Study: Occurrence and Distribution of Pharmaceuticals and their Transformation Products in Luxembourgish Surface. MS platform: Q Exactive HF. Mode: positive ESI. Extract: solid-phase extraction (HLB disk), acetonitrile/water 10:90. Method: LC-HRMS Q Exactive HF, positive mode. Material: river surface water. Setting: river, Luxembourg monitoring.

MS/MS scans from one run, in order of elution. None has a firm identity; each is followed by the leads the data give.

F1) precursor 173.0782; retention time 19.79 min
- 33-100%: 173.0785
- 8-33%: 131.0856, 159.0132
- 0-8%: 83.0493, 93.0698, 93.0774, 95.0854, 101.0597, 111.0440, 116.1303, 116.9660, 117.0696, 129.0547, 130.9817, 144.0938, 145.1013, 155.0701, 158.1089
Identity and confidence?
Ion formula C6H14NaO4+; adduct and structure open. This ion alone may not settle the call.

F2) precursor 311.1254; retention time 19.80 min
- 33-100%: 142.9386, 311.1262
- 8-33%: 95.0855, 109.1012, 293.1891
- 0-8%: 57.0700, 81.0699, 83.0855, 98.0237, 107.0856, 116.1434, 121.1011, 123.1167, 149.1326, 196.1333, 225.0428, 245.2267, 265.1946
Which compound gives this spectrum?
Tentative composition C19H19O4+. This spectrum alone may not be enough to confirm it.

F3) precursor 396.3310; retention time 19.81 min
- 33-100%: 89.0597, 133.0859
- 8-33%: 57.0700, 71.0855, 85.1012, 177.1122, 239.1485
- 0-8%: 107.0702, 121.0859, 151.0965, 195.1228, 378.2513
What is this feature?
Tentatively 2-[2-[2-[2-(2-decoxyethoxy)ethoxy]ethoxy]ethoxy]ethanol, CCCCCCCCCCOCCOCCOCCOCCOCCO or a related isomer (C20H42O6, [M+NH4]+). Likely class: Organooxygen compounds.
Peak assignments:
57.0700: C4H9+
71.0855: C5H11+
85.1012: C6H13+
89.0597: C4H9O2+
107.0702: C4H11O3+
133.0859: C6H13O3+
151.0965: C6H15O4+
177.1122: C8H17O4+
195.1228: C8H19O5+
239.1485: C10H23O6+
Candidates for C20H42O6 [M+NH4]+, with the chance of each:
2-[2-[2-[2-(2-decoxyethoxy)ethoxy]ethoxy]ethoxy]ethanol, CCCCCCCCCCOCCOCCOCCOCCOCCO, p=0.51
CCCCC(C)CCCCOCCOCCOCCOCCOCCO, p=0.06
CCCCCCC(C)CCOCCOCCOCCOCCOCCO, p=0.05
CC(C)CCCCCCCOCCOCCOCCOCCOCCO, p=0.04
CCCCCC(C)CCCOCCOCCOCCOCCOCCO, p=0.04
none of these, p=0.30

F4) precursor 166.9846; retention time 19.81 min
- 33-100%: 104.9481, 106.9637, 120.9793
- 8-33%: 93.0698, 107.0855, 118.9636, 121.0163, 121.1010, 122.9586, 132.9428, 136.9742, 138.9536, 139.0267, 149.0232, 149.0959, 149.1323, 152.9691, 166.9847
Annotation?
Reads as inorganic or metal-containing ion.

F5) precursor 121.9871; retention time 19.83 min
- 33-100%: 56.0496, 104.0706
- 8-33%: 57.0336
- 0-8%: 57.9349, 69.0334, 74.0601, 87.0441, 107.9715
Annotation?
Reads as inorganic or metal-containing ion. This scan alone may not settle the call.

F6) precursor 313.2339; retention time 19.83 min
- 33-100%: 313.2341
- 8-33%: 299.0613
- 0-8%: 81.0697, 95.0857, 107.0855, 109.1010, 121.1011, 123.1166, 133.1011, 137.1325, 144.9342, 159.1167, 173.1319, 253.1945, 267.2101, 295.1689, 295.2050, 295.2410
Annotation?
Tentative composition C16H34NaO4+. This ion alone may not settle the call.

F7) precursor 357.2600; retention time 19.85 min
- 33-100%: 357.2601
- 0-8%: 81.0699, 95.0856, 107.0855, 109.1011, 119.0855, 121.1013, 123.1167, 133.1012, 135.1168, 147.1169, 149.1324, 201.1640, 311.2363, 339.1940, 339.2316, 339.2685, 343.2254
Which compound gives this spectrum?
Ion formula C18H38NaO5+; adduct and structure open. Likely class: Organooxygen compounds. This ion alone may not settle the call.
Peak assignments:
81.0699: C6H9+
95.0856: C7H11+
107.0855: C8H11+
109.1011: C8H13+
119.0855: C9H11+
121.1013: C9H13+
123.1167: C9H15+
133.1012: C10H13+
135.1168: C10H15+
147.1169: C11H15+
149.1324: C11H17+
201.1640: C15H21+
357.2601: C18H38NaO5+ precursor

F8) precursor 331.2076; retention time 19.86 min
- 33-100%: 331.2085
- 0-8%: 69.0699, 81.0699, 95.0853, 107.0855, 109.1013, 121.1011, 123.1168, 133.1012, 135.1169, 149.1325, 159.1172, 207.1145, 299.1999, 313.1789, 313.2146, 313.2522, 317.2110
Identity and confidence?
Small ions: 159.1172 C12H15+, 149.1325 C11H17+, 135.1169 C10H15+, 133.1012 C10H13+, 123.1168 C9H15+, 121.1011 C9H13+, 109.1013 C8H13+, 107.0855 C8H11+, 95.0853 C7H11+, 81.0699 C6H9+, 69.0699 C5H9+. No formula scored well. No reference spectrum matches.

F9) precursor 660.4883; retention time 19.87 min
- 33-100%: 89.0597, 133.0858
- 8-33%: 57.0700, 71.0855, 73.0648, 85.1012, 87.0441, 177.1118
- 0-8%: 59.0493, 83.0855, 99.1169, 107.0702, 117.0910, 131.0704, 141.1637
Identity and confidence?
Tentatively CCCCCCCCCCOCCOCCOCCOCCOCCOCCOCCOCCOCCOCCOCCO or a related isomer (C32H66O12, [M+NH4]+). Likely class: Organooxygen compounds.
Peak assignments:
57.0700: C4H9+
59.0493: C3H7O+
71.0855: C5H11+
73.0648: C4H9O+
85.1012: C6H13+
87.0441: C4H7O2+
89.0597: C4H9O2+
117.0910: C6H13O2+
133.0858: C6H13O3+
177.1118: C8H17O4+
Candidates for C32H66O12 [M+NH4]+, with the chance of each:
CCCCCCCCCCOCCOCCOCCOCCOCCOCCOCCOCCOCCOCCOCCO, p=0.61
none of these, p=0.39

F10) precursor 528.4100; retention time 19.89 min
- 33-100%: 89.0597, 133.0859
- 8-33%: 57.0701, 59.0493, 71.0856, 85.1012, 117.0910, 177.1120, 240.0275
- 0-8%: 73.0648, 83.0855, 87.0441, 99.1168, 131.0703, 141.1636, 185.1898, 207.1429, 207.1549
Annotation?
Tentatively CCCCCCCCCCOCCOCCOCCOCCOCCOCCOCCOCCO or a related isomer (C26H54O9, [M+NH4]+). Likely class: Organooxygen compounds.
Peak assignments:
57.0701: C4H9+
59.0493: C3H7O+
71.0856: C5H11+
73.0648: C4H9O+
85.1012: C6H13+
87.0441: C4H7O2+
89.0597: C4H9O2+
117.0910: C6H13O2+
131.0703: C6H11O3+
133.0859: C6H13O3+
177.1120: C8H17O4+
Candidates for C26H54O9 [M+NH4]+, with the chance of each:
CCCCCCCCCCOCCOCCOCCOCCOCCOCCOCCOCCO, p=0.70
none of these, p=0.30

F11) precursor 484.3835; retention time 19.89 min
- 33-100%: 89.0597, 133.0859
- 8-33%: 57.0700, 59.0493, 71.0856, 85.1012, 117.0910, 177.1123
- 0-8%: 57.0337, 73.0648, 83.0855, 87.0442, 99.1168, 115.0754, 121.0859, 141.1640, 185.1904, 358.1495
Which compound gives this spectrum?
Tentatively CCCCCCCCCCOCCOCCOCCOCCOCCOCCOCCO or a related isomer (C24H50O8, [M+NH4]+). Likely class: Organooxygen compounds.
Peak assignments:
57.0700: C4H9+
59.0493: C3H7O+
71.0856: C5H11+
73.0648: C4H9O+
85.1012: C6H13+
87.0442: C4H7O2+
89.0597: C4H9O2+
115.0754: C6H11O2+
117.0910: C6H13O2+
133.0859: C6H13O3+
141.1640: C10H21+
177.1123: C8H17O4+
Candidates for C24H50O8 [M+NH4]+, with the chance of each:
CCCCCCCCCCOCCOCCOCCOCCOCCOCCOCCO, p=0.65
none of these, p=0.35

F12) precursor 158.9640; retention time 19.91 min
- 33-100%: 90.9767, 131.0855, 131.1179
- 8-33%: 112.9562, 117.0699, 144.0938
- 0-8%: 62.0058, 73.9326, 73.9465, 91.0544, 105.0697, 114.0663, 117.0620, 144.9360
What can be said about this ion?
Reads as inorganic or metal-containing ion. This scan alone may not settle the call.

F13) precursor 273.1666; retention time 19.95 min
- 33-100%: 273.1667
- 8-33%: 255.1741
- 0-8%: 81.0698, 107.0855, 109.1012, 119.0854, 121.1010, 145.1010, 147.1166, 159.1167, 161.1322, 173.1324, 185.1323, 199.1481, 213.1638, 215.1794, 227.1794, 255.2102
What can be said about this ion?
Small ions: 173.1324 C13H17+, 161.1322 C12H17+, 159.1167 C12H15+, 147.1166 C11H15+, 145.1010 C11H13+, 121.1010 C9H13+, 119.0854 C9H11+, 109.1012 C8H13+, 107.0855 C8H11+, 81.0698 C6H9+. No formula scored well. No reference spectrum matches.

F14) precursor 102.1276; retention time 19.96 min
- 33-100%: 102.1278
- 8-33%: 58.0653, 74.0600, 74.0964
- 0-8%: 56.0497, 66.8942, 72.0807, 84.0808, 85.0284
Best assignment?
Ion formula C6H16N+; adduct and structure open. Likely class: Organonitrogen compounds.
Peak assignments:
58.0653: C3H8N+ (C3H8 lost)
72.0807: C4H10N+ (C2H6 lost)
74.0964: C4H12N+ (C2H4 lost)
102.1278: C6H16N+ precursor

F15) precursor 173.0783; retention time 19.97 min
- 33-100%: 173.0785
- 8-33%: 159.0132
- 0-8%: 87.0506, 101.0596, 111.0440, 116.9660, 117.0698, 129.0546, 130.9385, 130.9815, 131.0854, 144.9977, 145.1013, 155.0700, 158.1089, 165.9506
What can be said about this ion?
Tentative composition C6H14NaO4+. This ion alone may not settle the call.

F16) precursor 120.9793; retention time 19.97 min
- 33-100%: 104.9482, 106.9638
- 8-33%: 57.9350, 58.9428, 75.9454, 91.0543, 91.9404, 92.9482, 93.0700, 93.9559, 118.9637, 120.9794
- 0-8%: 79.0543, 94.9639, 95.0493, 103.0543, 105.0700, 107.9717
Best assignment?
Reads as inorganic or metal-containing ion.

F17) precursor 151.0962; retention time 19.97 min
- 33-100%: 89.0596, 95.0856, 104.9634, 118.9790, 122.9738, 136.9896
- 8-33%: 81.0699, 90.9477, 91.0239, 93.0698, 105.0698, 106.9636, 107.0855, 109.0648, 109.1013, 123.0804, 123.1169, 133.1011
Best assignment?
Ion C6H15O4+, likely [M+H]+ of C6H14O4; structure open. Some main peaks are unassigned, so the spectrum may be mixed.

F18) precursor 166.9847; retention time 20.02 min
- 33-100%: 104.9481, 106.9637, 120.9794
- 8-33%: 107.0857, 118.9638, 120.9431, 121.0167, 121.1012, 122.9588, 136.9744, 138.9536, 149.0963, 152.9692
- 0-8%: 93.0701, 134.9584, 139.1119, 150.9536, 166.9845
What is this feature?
Reads as inorganic or metal-containing ion.

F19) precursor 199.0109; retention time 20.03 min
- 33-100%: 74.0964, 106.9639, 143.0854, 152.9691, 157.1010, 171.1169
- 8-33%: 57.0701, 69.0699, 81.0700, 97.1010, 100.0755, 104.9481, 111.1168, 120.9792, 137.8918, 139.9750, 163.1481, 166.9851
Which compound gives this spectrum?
Reads as nickel adduct ion (NiC4H13O5+). This scan alone may not settle the call.

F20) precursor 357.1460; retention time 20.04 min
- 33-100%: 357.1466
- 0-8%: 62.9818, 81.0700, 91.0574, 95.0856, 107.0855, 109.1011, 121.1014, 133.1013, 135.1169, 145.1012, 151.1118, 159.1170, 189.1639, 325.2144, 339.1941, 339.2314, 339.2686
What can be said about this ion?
Small ions: 159.1170 C12H15+, 151.1118 C10H15O+, 145.1012 C11H13+, 135.1169 C10H15+, 133.1013 C10H13+, 121.1014 C9H13+, 109.1011 C8H13+, 107.0855 C8H11+, 95.0856 C7H11+, 81.0700 C6H9+. No formula scored well. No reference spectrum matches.

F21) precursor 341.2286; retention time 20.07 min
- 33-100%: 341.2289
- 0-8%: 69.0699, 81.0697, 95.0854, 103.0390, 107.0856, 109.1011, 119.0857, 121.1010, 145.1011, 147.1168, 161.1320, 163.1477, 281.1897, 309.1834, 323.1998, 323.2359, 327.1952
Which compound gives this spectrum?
Small ions: 163.1477 C12H19+, 161.1320 C12H17+, 147.1168 C11H15+, 145.1011 C11H13+, 121.1010 C9H13+, 119.0857 C9H11+, 109.1011 C8H13+, 107.0856 C8H11+, 103.0390 C4H7O3+, 95.0854 C7H11+, 81.0697 C6H9+, 69.0699 C5H9+. No formula scored well. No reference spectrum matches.

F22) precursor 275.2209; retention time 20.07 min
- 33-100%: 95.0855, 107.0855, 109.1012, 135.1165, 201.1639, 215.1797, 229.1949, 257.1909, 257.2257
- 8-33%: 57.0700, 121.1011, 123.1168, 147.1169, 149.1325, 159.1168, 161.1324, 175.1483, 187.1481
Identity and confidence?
Small ions: 57.0700 C4H9+. No formula scored well. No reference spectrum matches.

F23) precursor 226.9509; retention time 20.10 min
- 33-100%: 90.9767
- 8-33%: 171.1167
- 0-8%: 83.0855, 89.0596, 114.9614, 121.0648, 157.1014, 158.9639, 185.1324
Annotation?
Reads as salt cluster ion (C3HO4F3Na3+).

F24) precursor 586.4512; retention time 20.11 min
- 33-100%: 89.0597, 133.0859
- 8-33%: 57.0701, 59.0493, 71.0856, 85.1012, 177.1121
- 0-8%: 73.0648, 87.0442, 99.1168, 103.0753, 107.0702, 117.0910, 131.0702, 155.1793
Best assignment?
Tentatively CCCCCCCCCCCOCCOCCOCCOCCOCCOCCOCCOCCOCCO or a related isomer (C29H60O10, [M+NH4]+). Likely class: Organooxygen compounds.
Peak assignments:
57.0701: C4H9+
59.0493: C3H7O+
71.0856: C5H11+
85.1012: C6H13+
87.0442: C4H7O2+
89.0597: C4H9O2+
99.1168: C7H15+
117.0910: C6H13O2+
133.0859: C6H13O3+
177.1121: C8H17O4+
Candidates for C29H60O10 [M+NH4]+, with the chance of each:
CCCCCCCCCCCOCCOCCOCCOCCOCCOCCOCCOCCOCCO, p=0.61
none of these, p=0.39

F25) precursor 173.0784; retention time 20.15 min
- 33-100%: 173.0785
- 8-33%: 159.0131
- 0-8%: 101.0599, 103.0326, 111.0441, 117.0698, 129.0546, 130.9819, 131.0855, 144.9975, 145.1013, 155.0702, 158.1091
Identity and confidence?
Tentative composition C6H14NaO4+. This ion alone may not settle the call.
